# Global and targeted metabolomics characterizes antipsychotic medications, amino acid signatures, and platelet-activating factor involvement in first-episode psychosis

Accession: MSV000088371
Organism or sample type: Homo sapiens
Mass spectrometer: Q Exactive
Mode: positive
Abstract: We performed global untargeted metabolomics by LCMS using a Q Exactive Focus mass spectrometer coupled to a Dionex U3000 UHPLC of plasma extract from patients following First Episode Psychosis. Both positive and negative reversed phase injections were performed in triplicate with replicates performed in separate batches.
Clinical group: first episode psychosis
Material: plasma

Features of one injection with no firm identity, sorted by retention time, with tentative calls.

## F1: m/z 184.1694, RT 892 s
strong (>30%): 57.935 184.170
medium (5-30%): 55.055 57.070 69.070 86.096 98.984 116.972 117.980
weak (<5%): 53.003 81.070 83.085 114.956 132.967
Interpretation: Ion formula probably C11H22NO+.

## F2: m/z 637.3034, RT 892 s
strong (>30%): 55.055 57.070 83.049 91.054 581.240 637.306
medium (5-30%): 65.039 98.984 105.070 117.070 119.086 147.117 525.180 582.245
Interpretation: [M+H]+ of C33H50O8P2; best candidate, uncertain: CC(C)(C)c1ccc(OP2(=O)OCC3(CO2)COP(=O)(Oc2ccc(C(C)(C)C)cc2C(C)(C)C)OC3)c(C(C)(C)C)c1. Confidence 0.66.
Annotated peaks: 637.306 = C33H51O8P2+ (precursor); 581.240 = C29H43O8P2+; 525.180 = C25H35O8P2+; 147.117 = C11H15+; 119.086 = C9H11+; 117.070 = C9H9+; 105.070 = C8H9+; 98.984 = H4O4P+; 91.054 = C7H7+; 83.049 = C5H7O+; 65.039 = C5H5+; 57.070 = C4H9+; 55.055 = C4H7+
Structure candidates for C33H50O8P2 [M+H]+, most likely first: CC(C)(C)c1ccc(OP2(=O)OCC3(CO2)COP(=O)(Oc2ccc(C(C)(C)C)cc2C(C)(C)C)OC3)c(C(C)(C)C)c1: 0.66; not listed: 0.34

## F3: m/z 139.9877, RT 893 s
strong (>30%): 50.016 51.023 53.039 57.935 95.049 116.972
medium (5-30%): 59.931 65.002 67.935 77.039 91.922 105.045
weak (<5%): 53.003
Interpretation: Not annotated.

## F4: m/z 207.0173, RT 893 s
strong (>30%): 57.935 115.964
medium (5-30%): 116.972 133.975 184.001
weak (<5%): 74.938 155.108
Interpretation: Likely inorganic or metal-containing ion. Confidence 0.80.

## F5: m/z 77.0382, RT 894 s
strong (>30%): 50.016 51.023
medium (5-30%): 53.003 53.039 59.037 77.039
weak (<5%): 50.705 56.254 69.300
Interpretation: Ion formula probably C6H5+. Confidence 0.67.
Annotated peaks: 77.039 = C6H5+ (precursor); 51.023 = C4H3+; 50.016 = C4H2+•

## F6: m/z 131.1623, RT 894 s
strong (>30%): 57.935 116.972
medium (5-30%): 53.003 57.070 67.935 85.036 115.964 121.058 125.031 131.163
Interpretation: Likely inorganic or metal-containing ion. Confidence 0.80.

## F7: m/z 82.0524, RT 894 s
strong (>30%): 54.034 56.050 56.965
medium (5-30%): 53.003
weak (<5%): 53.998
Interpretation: Small ions: 54.034 C3H4N+.

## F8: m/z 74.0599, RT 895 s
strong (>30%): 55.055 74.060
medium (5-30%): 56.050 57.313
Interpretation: C3H8NO+; most likely C3H7NO as [M+H]+. No structure assigned.

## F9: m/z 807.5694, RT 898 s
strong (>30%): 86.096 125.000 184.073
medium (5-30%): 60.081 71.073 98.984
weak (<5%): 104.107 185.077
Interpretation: Likely the lipid PC 38:6 (C46H80NO8P, [M+H]+). What was isolated is the M+1 isotope of that ion. Confidence 0.75.

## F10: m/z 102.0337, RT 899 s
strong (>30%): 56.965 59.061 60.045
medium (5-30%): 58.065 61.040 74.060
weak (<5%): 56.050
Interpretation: No annotation.

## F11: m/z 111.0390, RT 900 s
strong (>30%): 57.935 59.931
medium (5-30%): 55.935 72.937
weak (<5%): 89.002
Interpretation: Likely inorganic or metal-containing ion. Confidence 0.80.

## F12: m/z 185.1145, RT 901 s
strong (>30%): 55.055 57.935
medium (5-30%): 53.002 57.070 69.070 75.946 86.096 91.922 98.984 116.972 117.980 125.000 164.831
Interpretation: Ion formula probably C8H18NaO3+. This ion alone may not settle the call.

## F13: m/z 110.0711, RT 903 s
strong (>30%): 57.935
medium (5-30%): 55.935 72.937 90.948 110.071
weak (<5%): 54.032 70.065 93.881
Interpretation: Likely inorganic or metal-containing ion. Confidence 0.80.

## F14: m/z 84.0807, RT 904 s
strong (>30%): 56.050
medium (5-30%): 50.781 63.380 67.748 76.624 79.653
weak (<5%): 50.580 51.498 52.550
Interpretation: C5H10N+; most likely C5H9N as [M+H]+. No structure assigned. This scan alone may not settle the call. Confidence 0.87.
Annotated peaks: 56.050 = C3H6N+
Structure candidates for C5H9N [M+H]+, most likely first: 2-Methylbutyronitrile, CCC(C)C#N: 0.12; 1-methyl-1-azaspiro[2.2]pentane, CN1CC12CC2: 0.03; not listed: 0.85

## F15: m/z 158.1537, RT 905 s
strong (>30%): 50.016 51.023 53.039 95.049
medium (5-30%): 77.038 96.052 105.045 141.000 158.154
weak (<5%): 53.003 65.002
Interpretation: Unknown.

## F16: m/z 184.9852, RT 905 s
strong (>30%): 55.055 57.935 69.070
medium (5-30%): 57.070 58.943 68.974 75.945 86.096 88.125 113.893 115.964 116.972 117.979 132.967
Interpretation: Likely inorganic or metal-containing ion. Confidence 0.80.

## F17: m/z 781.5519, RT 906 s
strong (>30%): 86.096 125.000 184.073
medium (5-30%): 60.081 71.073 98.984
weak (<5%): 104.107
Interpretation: Small ions: 86.096 C5H12N+, 60.081 C3H10N+.

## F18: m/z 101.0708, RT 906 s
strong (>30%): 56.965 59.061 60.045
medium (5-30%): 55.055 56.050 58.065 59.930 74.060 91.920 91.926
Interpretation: Composition C4H9N2O+; not identified further. Confidence 0.95.
Annotated peaks: 74.060 = C3H8NO+; 60.045 = C2H6NO+; 59.061 = C2H7N2+; 58.065 = C3H8N+; 56.050 = C3H6N+

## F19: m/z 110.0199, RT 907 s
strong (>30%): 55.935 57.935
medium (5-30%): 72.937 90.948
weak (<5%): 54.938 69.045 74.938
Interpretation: Likely inorganic or metal-containing ion. Confidence 0.80.

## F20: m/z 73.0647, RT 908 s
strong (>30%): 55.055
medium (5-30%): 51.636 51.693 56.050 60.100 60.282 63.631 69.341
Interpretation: C4H9O+; most likely C4H8O as [M+H]+. No structure assigned. Confidence 0.97.
Annotated peaks: 55.055 = C4H7+
Structure candidates for C4H8O [M+H]+, most likely first: Butanone, CCC(C)=O: 0.23; 2-methylpropanal, CC(C)C=O: 0.13; Tetrahydrofuran, C1CCOC1: 0.07; 3-Buten-1-ol, C=CCCO: 0.06; Cyclobutanol, OC1CCC1: 0.03; not listed: 0.48

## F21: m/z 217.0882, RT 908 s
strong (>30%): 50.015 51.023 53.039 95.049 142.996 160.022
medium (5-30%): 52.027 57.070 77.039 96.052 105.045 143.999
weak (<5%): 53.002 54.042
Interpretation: Small ions: 95.049 C6H7O+, 57.070 C4H9+, 53.039 C4H5+, 51.023 C4H3+. Ranked ion formulas (unconfirmed): C10H17O3S+ (score 0.12, explains 58%).

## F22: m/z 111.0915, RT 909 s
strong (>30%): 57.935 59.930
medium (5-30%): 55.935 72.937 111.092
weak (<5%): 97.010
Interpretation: Ion formula probably C6H11N2+. Some main peaks are unassigned, so the spectrum may be mixed.

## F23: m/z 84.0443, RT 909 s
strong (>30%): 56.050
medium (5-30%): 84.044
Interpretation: Composition C4H6NO+; not identified further. This scan alone may not settle the call. Confidence 0.98.
Annotated peaks: 84.044 = C4H6NO+ (precursor); 56.050 = C3H6N+

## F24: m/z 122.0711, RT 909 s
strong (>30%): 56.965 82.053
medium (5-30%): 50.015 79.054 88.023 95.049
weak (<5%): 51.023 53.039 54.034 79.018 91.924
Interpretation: Composition C6H8N3+; not identified further. This scan alone may not settle the call. Some main peaks are unassigned, so the spectrum may be mixed.

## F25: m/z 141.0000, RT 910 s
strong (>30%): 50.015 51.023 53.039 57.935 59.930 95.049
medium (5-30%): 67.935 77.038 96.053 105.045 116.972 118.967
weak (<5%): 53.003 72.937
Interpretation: Composition C6H5O2S+; not identified further. Some main peaks are unassigned, so the spectrum may be mixed.

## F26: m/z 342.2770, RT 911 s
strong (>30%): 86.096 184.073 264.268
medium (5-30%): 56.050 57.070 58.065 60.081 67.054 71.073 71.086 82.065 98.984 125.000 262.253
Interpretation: Small ions: 86.096 C5H12N+, 82.065 C5H8N+, 71.086 C5H11+, 67.054 C5H7+, 60.081 C3H10N+, 58.065 C3H8N+, 57.070 C4H9+, 56.050 C3H6N+.

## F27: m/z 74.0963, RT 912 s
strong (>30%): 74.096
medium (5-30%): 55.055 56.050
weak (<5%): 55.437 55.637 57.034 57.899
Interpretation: Ion formula probably C4H12N+.

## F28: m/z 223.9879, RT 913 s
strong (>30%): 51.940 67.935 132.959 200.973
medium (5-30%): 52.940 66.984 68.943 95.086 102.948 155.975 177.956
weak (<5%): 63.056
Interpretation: Likely inorganic or metal-containing ion. Confidence 0.80.

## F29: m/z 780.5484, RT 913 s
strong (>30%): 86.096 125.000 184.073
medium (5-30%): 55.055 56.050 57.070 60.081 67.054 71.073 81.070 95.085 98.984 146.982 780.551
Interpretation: Tentatively the lipid PC 36:5 (C44H78NO8P, [M+H]+). Confidence 0.69.
Annotated peaks: 780.551 = C44H79NO8P+ (precursor); 184.073 = C5H15NO4P+; 125.000 = C2H6O4P+; 98.984 = H4O4P+; 95.085 = C7H11+; 86.096 = C5H12N+; 81.070 = C6H9+; 67.054 = C5H7+; 60.081 = C3H10N+; 57.070 = C4H9+; 56.050 = C3H6N+; 55.055 = C4H7+
